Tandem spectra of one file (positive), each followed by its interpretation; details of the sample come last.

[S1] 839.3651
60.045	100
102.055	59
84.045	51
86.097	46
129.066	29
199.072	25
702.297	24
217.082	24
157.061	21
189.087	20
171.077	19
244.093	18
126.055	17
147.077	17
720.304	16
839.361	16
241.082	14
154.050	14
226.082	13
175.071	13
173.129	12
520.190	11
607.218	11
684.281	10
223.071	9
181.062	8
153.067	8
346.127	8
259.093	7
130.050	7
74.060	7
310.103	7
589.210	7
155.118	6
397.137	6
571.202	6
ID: Small ions: 173.129 C8H17N2O2+, 171.077 C7H11N2O3+, 157.061 C6H9N2O3+, 155.118 C8H15N2O+, 153.067 C7H9N2O2+, 147.077 C5H11N2O3+, 130.050 C5H8NO3+, 129.066 C5H9N2O2+, 126.055 C6H8NO2+, 102.055 C4H8NO2+, 86.097 C5H12N+, 84.045 C4H6NO+, 74.060 C3H8NO+, 60.045 C2H6NO+. Commonly read as 86.097 (leucine or isoleucine immonium), 84.045 (glutamate or glutamine fragment), though other structures fit. Formula: undetermined. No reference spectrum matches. Eluted at 3.3 min.

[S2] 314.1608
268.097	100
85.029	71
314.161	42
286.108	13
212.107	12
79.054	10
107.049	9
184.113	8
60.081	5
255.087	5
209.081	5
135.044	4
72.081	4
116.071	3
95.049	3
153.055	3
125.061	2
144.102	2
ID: Small ions: 107.049 C7H7O+, 85.029 C4H5O2+, 79.054 C6H7+, 60.081 C3H10N+. Commonly read as 85.029 (the acylcarnitine marker), though other structures fit. Formula: undetermined. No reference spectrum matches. Eluted at 3.3 min.

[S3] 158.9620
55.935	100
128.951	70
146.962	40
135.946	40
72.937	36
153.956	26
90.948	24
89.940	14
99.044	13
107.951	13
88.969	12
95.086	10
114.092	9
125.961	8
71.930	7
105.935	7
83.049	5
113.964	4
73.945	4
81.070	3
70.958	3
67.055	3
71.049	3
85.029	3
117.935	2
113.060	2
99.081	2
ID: Likely inorganic or metal-containing ion. Estimated probability 0.80. Eluted at 3.4 min.

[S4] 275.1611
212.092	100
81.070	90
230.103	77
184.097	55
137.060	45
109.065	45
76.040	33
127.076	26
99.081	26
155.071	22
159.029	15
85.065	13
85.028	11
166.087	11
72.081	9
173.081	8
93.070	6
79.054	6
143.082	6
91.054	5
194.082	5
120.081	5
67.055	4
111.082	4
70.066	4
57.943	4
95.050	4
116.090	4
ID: Ion C12H23N2O5+, likely [M+H]+ of C12H22N2O5; structure open. Likely class: Carboxylic acids and derivatives. A better scan would help confirm this. Estimated probability 0.89. Eluted at 3.4 min.
Peak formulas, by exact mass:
230.103 C10H16NO5+ (C2H7N lost)
212.092 C10H14NO4+ (C2H9NO lost)
194.082 C10H12NO3+ (C2H11NO2 lost)
184.097 C9H14NO3+ (C3H9NO2 lost)
173.081 C8H13O4+
166.087 C9H12NO2+
159.029 C6H7O5+
155.071 C8H11O3+
143.082 C6H11N2O2+
137.060 C8H9O2+
127.076 C7H11O2+
120.081 C8H10N+
111.082 C7H11O+
109.065 C7H9O+
99.081 C6H11O+
93.070 C7H9+
91.054 C7H7+
85.065 C5H9O+
85.028 C4H5O2+
81.070 C6H9+
79.054 C6H7+
76.040 C2H6NO2+
72.081 C4H10N+
70.066 C4H8N+
67.055 C5H7+

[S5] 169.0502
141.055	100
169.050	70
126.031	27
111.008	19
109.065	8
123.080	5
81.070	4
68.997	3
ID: [M+H]+ of C8H8O4; best candidate, uncertain: 2,6-Dimethoxyquinone, COC1=CC(=O)C=C(OC)C1=O. Likely class: Organooxygen compounds. Estimated probability 0.69. Eluted at 3.4 min.
Peak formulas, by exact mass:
169.050 C8H9O4+ (precursor)
141.055 C7H9O3+ (CO lost)
126.031 C6H6O3+•
111.008 C5H3O3+ (C3H6O lost)
81.070 C6H9+ (C2O4 lost)
Candidates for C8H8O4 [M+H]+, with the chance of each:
2,6-Dimethoxyquinone, COC1=CC(=O)C=C(OC)C1=O, p=69%
2,5-Dimethoxy-1,4-benzoquinone, COC1=CC(=O)C(OC)=CC1=O, p=8%
4,5-dimethoxycyclohexa-3,5-diene-1,2-dione, COC1=CC(=O)C(=O)C=C1OC, p=7%
3,5-dimethoxycyclohexa-3,5-diene-1,2-dione, COC1=CC(=O)C(=O)C(OC)=C1, p=3%
not listed, p=13%

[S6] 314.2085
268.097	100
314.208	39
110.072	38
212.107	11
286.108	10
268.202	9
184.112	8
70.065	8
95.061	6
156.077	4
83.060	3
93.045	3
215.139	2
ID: Best ion formula, uncertain: C15H28N3O4+. A better scan would help confirm this. Some main peaks are unassigned, so the spectrum may be mixed. Eluted at 3.4 min.

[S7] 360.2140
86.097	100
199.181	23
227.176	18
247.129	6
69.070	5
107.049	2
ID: Ion C16H30N3O6+, likely [M+H]+ of C16H29N3O6; structure open. Estimated probability 1.00. Eluted at 3.5 min.
Peak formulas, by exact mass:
247.129 C10H19N2O5+
227.176 C12H23N2O2+
199.181 C11H23N2O+
86.097 C5H12N+
69.070 C5H9+
Candidates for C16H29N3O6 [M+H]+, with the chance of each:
Ile-Ile-Asp, CCC(C)C(N)C(=O)NC(C(=O)NC(CC(=O)O)C(=O)O)C(C)CC, p=11%
Ile-Leu-Asp, CCC(C)C(N)C(=O)NC(CC(C)C)C(=O)NC(CC(=O)O)C(=O)O, p=9%
Leu-Ile-Asp, CCC(C)C(NC(=O)C(N)CC(C)C)C(=O)NC(CC(=O)O)C(=O)O, p=8%
Leu-Leu-Asp, CC(C)CC(N)C(=O)NC(CC(C)C)C(=O)NC(CC(=O)O)C(=O)O, p=6%
not listed, p=66%

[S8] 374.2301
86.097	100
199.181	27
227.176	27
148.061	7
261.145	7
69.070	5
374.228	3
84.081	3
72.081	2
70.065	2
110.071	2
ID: Tentatively Ile-Ile-Glu, CCC(C)C(N)C(=O)NC(C(=O)NC(CCC(=O)O)C(=O)O)C(C)CC or a related isomer (C17H31N3O6, [M+H]+). Estimated probability 0.51. Eluted at 3.5 min.
Peak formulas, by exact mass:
374.228 C17H32N3O6+ (precursor)
261.145 C11H21N2O5+
227.176 C12H23N2O2+
199.181 C11H23N2O+
148.061 C5H10NO4+
86.097 C5H12N+
69.070 C5H9+
Candidates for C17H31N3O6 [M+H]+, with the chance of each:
Ile-Ile-Glu, CCC(C)C(N)C(=O)NC(C(=O)NC(CCC(=O)O)C(=O)O)C(C)CC, p=17%
Leu-Leu-Glu, CC(C)CC(N)C(=O)NC(CC(C)C)C(=O)NC(CCC(=O)O)C(=O)O, p=10%
Ile-Leu-Glu, CCC(C)C(N)C(=O)NC(CC(C)C)C(=O)NC(CCC(=O)O)C(=O)O, p=7%
Leu-Ile-Glu, CCC(C)C(NC(=O)C(N)CC(C)C)C(=O)NC(CCC(=O)O)C(=O)O, p=5%
not listed, p=61%

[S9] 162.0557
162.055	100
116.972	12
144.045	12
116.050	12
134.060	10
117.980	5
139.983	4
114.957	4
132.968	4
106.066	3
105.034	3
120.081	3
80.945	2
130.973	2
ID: Ion C9H8NO2+, likely [M+H]+ of C9H7NO2; structure open. Likely class: Quinolines and derivatives. Estimated probability 0.94. Eluted at 3.6 min.
Peak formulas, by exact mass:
162.055 C9H8NO2+ (precursor)
144.045 C9H6NO+ (H2O lost)
134.060 C8H8NO+ (CO lost)
116.050 C8H6N+ (CH2O2 lost)
106.066 C7H8N+ (C2O2 lost)
105.034 C7H5O+ (C2H3NO lost)
Candidates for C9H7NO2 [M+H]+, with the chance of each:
2,8-Quinolinediol, O=c1ccc2cccc(O)c2[nH]1, p=22%
3-hydroxy-1H-quinolin-2-one, O=c1[nH]c2ccccc2cc1O, p=7%
quinoline-2,6-diol, Oc1ccc2nc(O)ccc2c1, p=7%
2,4-Quinolinediol, Oc1cc(O)c2ccccc2n1, p=6%
not listed, p=58%

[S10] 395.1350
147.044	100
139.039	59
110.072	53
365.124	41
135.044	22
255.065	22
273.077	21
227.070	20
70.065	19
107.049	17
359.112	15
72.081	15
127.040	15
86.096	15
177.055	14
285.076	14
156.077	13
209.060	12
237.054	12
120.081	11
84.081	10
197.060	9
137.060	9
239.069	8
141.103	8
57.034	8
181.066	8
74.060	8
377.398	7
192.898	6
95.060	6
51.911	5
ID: Losses from the precursor: CH2O to 365.124. Small ions: 156.077 C6H10N3O2+, 141.103 C7H13N2O+, 139.039 C7H7O3+, 127.040 C6H7O3+, 120.081 C8H10N+, 110.072 C5H8N3+, 107.049 C7H7O+, 95.060 C5H7N2+, 86.096 C5H12N+, 84.081 C5H10N+, 74.060 C3H8NO+, 72.081 C4H10N+, 70.065 C4H8N+, 57.034 C3H5O+. Commonly read as 110.072 (histidine immonium), 70.065 (proline immonium), though other structures fit. Formula: undetermined. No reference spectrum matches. Eluted at 3.6 min.

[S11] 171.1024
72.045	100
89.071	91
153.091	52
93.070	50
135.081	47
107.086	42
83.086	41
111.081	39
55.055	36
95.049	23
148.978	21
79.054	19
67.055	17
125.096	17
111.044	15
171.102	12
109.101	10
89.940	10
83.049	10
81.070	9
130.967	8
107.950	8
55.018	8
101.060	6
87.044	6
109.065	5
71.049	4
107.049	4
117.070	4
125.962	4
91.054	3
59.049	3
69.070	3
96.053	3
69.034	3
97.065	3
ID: Ion C9H15O3+, likely [M+H]+ of C9H14O3; structure open. Estimated probability 0.80. Eluted at 3.6 min.
Peak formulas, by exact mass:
171.102 C9H15O3+ (precursor)
153.091 C9H13O2+ (H2O lost)
135.081 C9H11O+ (2 H2O lost)
125.096 C8H13O+ (CH2O2 lost)
111.081 C7H11O+ (C2H4O2 lost)
111.044 C6H7O2+ (C3H8O lost)
109.101 C8H13+ (CH2O3 lost)
109.065 C7H9O+ (C2H6O2 lost)
107.086 C8H11+ (CH2O2 + H2O lost)
101.060 C5H9O2+ (C4H6O lost)
95.049 C6H7O+ (C3H8O2 lost)
93.070 C7H9+ (C2H6O3 lost)
87.044 C4H7O2+ (C5H8O lost)
83.086 C6H11+ (C3H4O3 lost)
83.049 C5H7O+ (C4H8O2 lost)
81.070 C6H9+ (C3H6O3 lost)
79.054 C6H7+ (C3H8O3 lost)
67.055 C5H7+
55.055 C4H7+
55.018 C3H3O+

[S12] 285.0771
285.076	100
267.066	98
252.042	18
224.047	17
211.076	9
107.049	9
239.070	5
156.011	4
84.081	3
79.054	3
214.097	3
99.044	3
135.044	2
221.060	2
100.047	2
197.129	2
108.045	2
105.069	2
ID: Ion C16H13O5+, likely [M+H]+ of C16H12O5; structure open. Estimated probability 0.88. Eluted at 3.6 min.
Peak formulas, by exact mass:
285.076 C16H13O5+ (precursor)
267.066 C16H11O4+ (H2O lost)
252.042 C15H8O4+•
239.070 C15H11O3+ (CH2O2 lost)
224.047 C14H8O3+•
211.076 C14H11O2+ (C2H2O3 lost)
107.049 C7H7O+

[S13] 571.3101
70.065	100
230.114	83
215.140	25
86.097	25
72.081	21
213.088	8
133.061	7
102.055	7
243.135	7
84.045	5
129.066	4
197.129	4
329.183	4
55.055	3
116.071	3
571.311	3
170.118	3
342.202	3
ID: Small ions: 102.055 C4H8NO2+, 86.097 C5H12N+, 72.081 C4H10N+, 70.065 C4H8N+. Commonly read as 86.097 (leucine or isoleucine immonium), 70.065 (proline immonium), though other structures fit. Formula: undetermined. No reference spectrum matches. Eluted at 3.6 min.

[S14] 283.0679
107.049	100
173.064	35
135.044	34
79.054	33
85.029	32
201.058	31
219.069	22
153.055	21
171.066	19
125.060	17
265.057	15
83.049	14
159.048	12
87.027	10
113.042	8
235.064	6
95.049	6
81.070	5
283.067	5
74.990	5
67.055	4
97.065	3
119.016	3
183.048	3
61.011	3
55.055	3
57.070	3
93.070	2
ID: Losses from the precursor: H2O to 265.057. Small ions: 153.055 C8H9O3+, 125.060 C7H9O2+, 107.049 C7H7O+, 95.049 C6H7O+, 85.029 C4H5O2+, 83.049 C5H7O+, 79.054 C6H7+. Formula candidates: C10H19O5S2+ 0.35. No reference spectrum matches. Eluted at 3.7 min.

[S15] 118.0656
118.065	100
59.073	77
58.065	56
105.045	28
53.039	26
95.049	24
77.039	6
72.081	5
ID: Ion formula C8H8N+; adduct and structure open. Eluted at 3.7 min.

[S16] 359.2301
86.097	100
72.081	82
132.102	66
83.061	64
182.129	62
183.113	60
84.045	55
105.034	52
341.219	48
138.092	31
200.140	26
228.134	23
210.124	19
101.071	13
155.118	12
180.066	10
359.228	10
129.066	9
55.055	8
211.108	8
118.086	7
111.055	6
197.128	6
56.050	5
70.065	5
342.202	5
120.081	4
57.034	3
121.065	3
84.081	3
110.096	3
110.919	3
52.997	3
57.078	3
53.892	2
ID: Tentatively Gln-Val-Leu, CC(C)CC(NC(=O)C(NC(=O)C(N)CCC(N)=O)C(C)C)C(=O)O or a related isomer (C16H30N4O5, [M+H]+). Estimated probability 0.51. Eluted at 3.7 min.
Peak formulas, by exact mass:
359.228 C16H31N4O5+ (precursor)
341.219 C16H29N4O4+ (H2O lost)
228.134 C10H18N3O3+
211.108 C10H15N2O3+
210.124 C10H16N3O2+
200.140 C9H18N3O2+
197.128 C10H17N2O2+
183.113 C9H15N2O2+
182.129 C9H16N3O+
180.066 C9H10NO3+
155.118 C8H15N2O+
138.092 C8H12NO+
132.102 C6H14NO2+
129.066 C5H9N2O2+
118.086 C5H12NO2+
111.055 C5H7N2O+
105.034 C7H5O+
101.071 C4H9N2O+
86.097 C5H12N+
84.045 C4H6NO+
83.061 C4H7N2+
72.081 C4H10N+
70.065 C4H8N+
56.050 C3H6N+
55.055 C4H7+
Candidates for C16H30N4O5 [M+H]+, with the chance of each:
Gln-Val-Leu, CC(C)CC(NC(=O)C(NC(=O)C(N)CCC(N)=O)C(C)C)C(=O)O, p=26%
Gln-Val-Ile, CCC(C)C(NC(=O)C(NC(=O)C(N)CCC(N)=O)C(C)C)C(=O)O, p=7%
not listed, p=67%

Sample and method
Organism: Mus musculus
Acquired on: Q Exactive
Title: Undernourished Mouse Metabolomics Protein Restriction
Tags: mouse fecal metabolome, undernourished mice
